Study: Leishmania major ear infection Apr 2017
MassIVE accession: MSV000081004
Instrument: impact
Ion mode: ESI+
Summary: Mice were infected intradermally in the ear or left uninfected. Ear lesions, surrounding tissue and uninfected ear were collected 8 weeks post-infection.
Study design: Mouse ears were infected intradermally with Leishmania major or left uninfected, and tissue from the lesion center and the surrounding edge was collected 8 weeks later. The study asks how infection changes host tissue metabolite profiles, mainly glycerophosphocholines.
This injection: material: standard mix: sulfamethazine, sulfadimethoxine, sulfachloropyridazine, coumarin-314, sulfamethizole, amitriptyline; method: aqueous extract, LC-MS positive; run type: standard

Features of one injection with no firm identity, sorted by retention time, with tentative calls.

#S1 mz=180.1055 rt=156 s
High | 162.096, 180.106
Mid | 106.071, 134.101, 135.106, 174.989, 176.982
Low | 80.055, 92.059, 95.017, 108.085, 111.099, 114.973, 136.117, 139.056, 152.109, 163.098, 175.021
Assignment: Mass differences fit H2O to 162.096, CO2 to 136.117, CH2O2 to 134.101. Tentative formulas, best first: C7H18NO2S+ (25% of fragment height).

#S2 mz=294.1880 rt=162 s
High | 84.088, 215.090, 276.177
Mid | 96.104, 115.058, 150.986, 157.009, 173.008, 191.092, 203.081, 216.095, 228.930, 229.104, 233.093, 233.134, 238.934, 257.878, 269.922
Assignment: Tentative composition C20H24NO+. This spectrum alone may not be enough to confirm it. Much of the strong signal is not assigned to this ion.

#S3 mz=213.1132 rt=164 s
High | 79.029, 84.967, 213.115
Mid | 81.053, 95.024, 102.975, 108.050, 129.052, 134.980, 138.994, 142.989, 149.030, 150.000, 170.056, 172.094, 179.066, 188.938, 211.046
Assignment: Not annotated.

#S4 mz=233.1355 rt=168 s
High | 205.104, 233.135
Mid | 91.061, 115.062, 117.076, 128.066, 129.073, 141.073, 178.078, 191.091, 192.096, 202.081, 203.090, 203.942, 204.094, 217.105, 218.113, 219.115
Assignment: Mass differences fit C2H4 to 205.104, C3H6 to 191.091.

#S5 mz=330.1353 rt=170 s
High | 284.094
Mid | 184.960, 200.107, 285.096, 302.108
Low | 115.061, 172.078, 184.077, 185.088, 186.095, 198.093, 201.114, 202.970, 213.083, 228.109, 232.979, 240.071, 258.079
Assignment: Mass differences fit C2H4 to 302.108, C2H6O to 284.094.

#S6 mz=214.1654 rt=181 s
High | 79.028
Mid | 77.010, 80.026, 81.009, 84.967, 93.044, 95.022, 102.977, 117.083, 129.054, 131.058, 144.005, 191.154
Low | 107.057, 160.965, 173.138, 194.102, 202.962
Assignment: Unassigned.

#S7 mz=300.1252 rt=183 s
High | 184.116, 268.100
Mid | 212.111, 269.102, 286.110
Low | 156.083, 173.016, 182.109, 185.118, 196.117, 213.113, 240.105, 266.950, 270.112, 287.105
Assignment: Mass differences fit CH4O to 268.100. Tentative formulas, best first: C14H22NO4S+ (77% of fragment height).

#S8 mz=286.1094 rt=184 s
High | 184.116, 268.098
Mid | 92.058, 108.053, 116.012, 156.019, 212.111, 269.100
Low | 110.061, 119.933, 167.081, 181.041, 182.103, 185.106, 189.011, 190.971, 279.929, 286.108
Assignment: Mass differences fit C2H2O3 to 212.111.

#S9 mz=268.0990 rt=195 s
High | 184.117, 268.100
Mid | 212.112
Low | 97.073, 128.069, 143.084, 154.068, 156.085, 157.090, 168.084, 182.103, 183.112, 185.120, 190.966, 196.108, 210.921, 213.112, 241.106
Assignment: Tentative formulas, best first: C13H18NO3S+ (59% of fragment height).

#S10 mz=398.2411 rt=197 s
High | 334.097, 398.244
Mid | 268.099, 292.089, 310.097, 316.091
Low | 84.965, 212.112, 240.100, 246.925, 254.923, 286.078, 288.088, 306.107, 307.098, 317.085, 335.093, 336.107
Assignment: Ion formula C21H33N3NaO3+; adduct and structure open. Another ion of the same compound would help confirm this. Much of the strong signal is not assigned to this ion.

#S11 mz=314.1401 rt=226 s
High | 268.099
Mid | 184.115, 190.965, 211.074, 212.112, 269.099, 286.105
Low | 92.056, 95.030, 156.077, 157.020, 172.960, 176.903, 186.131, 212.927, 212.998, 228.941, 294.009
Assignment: Tentatively Coumarin 314, CCOC(=O)c1cc2cc3c4c(c2oc1=O)CCCN4CCC3 (C18H19NO4, [M+H]+).

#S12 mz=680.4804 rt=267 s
High | 327.078 [C18H16O4P+], 383.146 [C22H24O4P+], 439.204 [C26H32O4P+], 495.269 [C30H40O4P+ loss of C12H27N]
Mid | 91.062, 147.125, 251.044, 328.083, 440.206, 496.275, 551.325, 552.340, 607.328, 607.396 [C38H56O4P+ loss of C4H11N], 608.391 [C37H55NO4P+ loss of C5H12], 663.451, 664.455 [C41H63NO4P+ loss of CH4], 677.417
Assignment: Tentative composition C42H67NO4P+.

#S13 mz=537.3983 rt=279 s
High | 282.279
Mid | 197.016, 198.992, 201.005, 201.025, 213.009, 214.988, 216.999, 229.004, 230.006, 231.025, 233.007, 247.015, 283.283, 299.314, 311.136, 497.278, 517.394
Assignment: Mass differences fit HF to 517.394.

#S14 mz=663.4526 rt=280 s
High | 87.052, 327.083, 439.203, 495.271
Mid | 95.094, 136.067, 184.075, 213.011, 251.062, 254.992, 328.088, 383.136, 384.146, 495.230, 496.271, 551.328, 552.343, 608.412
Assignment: Tentative composition C42H64O4P+.

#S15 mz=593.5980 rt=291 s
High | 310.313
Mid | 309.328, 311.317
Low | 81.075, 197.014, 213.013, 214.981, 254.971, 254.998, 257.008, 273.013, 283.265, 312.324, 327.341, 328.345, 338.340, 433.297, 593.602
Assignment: Tentative formulas, best first: C38H77N2O2+ (49% of fragment height). If right, neutral C38H76N2O2, [M+H]+. Assuming C38H77N2O2+: main product ions: 327.341 C20H43N2O+, 310.313 C20H40NO+, 309.328 C20H41N2+.
